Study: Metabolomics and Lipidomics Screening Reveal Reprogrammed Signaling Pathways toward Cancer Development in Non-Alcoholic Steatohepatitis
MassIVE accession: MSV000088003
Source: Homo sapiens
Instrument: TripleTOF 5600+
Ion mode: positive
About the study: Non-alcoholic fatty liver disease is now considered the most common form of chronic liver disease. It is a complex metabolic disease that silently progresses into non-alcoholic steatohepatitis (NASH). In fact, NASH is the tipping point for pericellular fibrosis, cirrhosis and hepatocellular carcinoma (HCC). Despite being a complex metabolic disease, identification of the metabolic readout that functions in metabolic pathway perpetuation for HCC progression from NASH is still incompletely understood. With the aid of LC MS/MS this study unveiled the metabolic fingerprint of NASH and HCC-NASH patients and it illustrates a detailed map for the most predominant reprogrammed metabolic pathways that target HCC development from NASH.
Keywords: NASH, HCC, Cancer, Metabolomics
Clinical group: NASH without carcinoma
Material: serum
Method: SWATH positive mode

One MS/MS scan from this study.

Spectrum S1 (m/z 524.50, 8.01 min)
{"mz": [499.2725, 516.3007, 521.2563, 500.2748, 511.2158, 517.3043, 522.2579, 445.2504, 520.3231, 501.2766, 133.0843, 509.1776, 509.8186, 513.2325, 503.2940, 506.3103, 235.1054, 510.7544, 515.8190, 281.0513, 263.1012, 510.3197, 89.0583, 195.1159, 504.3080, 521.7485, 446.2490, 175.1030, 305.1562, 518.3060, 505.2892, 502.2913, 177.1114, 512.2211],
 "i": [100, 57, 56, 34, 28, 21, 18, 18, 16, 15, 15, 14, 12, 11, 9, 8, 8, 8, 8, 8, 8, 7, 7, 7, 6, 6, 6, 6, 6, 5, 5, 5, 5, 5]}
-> Likely siloxane background ion. A better scan would help confirm this. Confidence 0.93.
